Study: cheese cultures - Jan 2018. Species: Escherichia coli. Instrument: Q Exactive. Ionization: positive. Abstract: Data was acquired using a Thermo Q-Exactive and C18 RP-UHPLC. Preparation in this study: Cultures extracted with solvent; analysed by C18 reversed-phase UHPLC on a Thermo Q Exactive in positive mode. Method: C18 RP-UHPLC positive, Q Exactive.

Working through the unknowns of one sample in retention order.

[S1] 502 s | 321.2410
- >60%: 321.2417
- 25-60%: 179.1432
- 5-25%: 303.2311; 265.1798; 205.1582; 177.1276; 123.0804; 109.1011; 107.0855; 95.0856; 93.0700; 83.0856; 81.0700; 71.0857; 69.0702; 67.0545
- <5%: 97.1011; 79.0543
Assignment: Mass differences fit H2O to 303.2311. Tentatively the lipid FA 20:4;O (C20H32O3, [M+H]+).

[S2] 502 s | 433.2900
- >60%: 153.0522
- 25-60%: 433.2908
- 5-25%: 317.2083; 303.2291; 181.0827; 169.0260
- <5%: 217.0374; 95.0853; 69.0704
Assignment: Ion formula probably C24H42NaO5+. This scan alone may not settle the call.

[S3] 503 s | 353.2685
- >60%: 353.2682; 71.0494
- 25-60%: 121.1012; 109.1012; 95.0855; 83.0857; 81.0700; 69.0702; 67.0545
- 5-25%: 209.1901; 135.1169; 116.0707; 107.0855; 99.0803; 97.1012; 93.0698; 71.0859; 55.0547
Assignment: Ion formula probably C21H37O4+.

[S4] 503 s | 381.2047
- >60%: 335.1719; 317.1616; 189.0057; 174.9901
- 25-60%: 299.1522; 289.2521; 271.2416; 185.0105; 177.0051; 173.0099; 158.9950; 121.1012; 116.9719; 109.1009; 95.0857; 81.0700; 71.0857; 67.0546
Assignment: Fragments with one fitting formula: 121.1012 C9H13+, 109.1009 C8H13+, 95.0857 C7H11+, 81.0700 C6H9+, 71.0857 C5H11+. No formula scored well. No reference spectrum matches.

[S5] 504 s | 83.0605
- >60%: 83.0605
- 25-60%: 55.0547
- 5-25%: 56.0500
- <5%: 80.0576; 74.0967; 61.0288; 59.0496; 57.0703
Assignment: Mass differences fit HCN to 56.0500. C4H7N2+; most likely C4H6N2 as [M+H]+. No structure assigned.

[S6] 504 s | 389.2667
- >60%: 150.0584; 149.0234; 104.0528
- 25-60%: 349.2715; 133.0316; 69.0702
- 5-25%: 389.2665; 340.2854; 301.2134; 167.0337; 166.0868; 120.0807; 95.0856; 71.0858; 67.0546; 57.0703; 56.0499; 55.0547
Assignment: Fragments with one fitting formula: 120.0807 C8H10N+, 71.0858 C5H11+, 69.0702 C5H9+, 57.0703 C4H9+, 56.0499 C3H6N+. No formula scored well. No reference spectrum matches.

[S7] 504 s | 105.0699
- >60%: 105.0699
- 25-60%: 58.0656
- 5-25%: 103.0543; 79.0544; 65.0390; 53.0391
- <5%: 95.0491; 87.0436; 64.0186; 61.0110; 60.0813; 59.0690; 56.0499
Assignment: Main product ions: 79.0544 C6H7+, 65.0390 C5H5+, 53.0391 C4H5+. Ion formula C8H9+; adduct and structure open.

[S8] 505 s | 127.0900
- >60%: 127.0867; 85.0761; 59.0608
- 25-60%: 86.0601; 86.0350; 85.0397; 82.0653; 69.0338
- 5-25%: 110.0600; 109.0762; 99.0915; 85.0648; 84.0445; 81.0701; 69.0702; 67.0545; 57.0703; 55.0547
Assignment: No formula scored well. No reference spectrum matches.

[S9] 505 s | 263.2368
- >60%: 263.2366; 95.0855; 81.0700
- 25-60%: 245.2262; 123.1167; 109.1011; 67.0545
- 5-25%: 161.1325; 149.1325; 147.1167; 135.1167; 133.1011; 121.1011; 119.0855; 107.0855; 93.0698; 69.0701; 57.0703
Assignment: Mass differences fit H2O to 245.2262. Peaks explained: 245.2262 C18H29+, 123.1167 C9H15+, 109.1011 C8H13+, 95.0855 C7H11+, 81.0700 C6H9+, 67.0545 C5H7+. Ion formula C18H31O+; adduct and structure open. Class: Fatty Acyls.

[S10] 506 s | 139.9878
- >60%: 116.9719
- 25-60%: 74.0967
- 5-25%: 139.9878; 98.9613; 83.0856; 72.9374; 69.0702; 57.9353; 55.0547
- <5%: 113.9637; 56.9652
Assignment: Reads as inorganic or metal-containing ion. This scan alone may not settle the call.

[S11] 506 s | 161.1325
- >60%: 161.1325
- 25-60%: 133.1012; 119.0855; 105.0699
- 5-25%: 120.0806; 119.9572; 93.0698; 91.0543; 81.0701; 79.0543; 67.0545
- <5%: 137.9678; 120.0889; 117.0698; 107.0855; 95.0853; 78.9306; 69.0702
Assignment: Mass differences fit C2H4 to 133.1012, C3H6 to 119.0855, C4H8 to 105.0699, C5H8 to 93.0698. Tentative formulas, best first: C12H17+ 0.75. Assuming C12H17+: assigned ions: 133.1012 C10H13+, 119.0855 C9H11+, 105.0699 C8H9+. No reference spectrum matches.

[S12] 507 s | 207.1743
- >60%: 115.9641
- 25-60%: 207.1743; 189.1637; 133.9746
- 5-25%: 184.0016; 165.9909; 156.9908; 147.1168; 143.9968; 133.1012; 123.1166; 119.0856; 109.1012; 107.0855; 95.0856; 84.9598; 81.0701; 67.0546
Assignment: Mass differences fit H2O to 189.1637. C14H23O+; most likely C14H22O as [M+H]+. No structure assigned. Some main peaks are unassigned, so the spectrum may be mixed.

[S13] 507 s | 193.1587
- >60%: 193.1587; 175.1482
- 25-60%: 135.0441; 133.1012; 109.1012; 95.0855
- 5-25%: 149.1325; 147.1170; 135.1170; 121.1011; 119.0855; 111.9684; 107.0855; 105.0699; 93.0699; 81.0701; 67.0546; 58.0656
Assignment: Mass differences fit H2O to 175.1482, C2H6O to 147.1170. C13H21O+; most likely C13H20O as [M+H]+. No structure assigned.

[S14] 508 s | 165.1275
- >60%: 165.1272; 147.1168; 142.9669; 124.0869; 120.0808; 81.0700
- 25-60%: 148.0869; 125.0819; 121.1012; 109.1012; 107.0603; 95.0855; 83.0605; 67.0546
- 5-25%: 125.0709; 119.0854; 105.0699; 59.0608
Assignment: Mass differences fit H2O to 147.1168, C2H6O to 119.0854. Fragments with one fitting formula: 147.1168 C11H15+, 124.0869 C6H10N3+, 120.0808 C8H10N+, 81.0700 C6H9+, 67.0546 C5H7+. Often a marker: 120.0808 (phenylalanine immonium); isomers are possible. No formula scored well. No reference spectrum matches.

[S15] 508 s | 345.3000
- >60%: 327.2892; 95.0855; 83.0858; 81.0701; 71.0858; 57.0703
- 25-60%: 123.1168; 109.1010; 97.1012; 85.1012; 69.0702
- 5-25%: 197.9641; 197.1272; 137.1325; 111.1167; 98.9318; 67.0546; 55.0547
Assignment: Mass differences fit H2O to 327.2892. Main product ions: 327.2892 C20H39O3+, 95.0855 C7H11+, 81.0701 C6H9+, 57.0703 C4H9+. Probably MG 17:0, C20H40O4, as [M+H]+.

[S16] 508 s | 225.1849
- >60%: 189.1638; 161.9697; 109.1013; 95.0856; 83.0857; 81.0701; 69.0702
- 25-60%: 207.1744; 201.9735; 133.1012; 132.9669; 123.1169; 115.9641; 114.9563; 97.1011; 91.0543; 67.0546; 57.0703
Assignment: Mass differences fit H2O to 207.1744, 2 H2O to 189.1638. Main product ions: 109.1013 C8H13+, 95.0856 C7H11+, 69.0702 C5H9+. Ion formula C14H25O2+; adduct and structure open.

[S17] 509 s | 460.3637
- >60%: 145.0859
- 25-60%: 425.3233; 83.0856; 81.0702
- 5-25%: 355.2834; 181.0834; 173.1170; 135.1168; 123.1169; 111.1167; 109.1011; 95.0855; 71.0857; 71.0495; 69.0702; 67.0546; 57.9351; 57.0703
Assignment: C25H50NO6+; most likely C25H46O6 as [M+NH4]+. No structure assigned. Class: Glycerolipids. This scan alone may not settle the call.

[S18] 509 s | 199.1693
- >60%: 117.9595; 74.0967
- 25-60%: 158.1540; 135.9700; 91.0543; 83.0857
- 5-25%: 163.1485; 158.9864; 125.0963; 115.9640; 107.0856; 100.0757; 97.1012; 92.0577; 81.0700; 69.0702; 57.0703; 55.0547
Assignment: Mass differences fit 2 H2O to 163.1485. Ion formula C12H23O2+; adduct and structure open.

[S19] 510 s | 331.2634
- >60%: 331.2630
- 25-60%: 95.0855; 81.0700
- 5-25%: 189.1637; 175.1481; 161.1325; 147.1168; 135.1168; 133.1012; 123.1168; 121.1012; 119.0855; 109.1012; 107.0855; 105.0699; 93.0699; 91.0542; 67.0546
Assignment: Tentatively the lipid FA 22:4;O (C22H36O3, [M+H-H2O]+).

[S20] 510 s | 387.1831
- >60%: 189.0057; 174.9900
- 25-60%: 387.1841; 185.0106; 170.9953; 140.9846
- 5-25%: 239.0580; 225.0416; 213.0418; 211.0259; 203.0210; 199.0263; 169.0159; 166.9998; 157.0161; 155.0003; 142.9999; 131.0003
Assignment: Reads as metal adduct ion.

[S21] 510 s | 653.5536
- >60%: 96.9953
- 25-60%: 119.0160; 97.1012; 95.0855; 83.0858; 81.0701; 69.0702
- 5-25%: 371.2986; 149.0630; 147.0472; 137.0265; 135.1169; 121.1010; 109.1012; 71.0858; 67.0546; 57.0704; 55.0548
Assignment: Fragments with one fitting formula: 97.1012 C7H13+, 95.0855 C7H11+, 83.0858 C6H11+, 81.0701 C6H9+, 69.0702 C5H9+. No formula scored well. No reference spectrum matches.

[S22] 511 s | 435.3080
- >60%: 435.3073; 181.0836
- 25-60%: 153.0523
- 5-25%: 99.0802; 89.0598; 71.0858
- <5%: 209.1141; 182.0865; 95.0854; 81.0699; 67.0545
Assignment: Ion formula probably C24H44NaO5+. Another ion of the same compound would help confirm this.

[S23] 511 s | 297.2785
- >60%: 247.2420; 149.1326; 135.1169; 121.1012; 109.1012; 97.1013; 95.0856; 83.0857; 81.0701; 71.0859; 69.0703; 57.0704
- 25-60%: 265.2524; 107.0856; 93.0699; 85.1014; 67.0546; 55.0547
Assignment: Mass differences fit CH4O to 265.2524. Fragments: 135.1169 C10H15+, 95.0856 C7H11+, 69.0703 C5H9+. Tentatively the lipid FA 18:1 methyl ester (C19H36O2, [M+H]+).

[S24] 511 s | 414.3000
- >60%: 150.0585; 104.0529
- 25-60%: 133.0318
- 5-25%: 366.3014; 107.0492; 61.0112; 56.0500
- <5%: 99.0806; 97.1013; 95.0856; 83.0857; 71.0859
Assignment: Fragments with one fitting formula: 107.0492 C7H7O+, 56.0500 C3H6N+. No formula scored well. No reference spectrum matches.

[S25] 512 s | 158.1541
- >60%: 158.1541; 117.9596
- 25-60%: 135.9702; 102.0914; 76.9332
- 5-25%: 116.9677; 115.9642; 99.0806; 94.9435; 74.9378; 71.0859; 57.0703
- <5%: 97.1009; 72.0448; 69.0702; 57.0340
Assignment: Mass differences fit C4H8 to 102.0914, C3H9N to 99.0806. Peaks explained: 102.0914 C5H12NO+, 99.0806 C6H11O+, 72.0448 C3H6NO+, 71.0859 C5H11+, 57.0703 C4H9+, 57.0340 C3H5O+. Ion formula probably C9H20NO+.
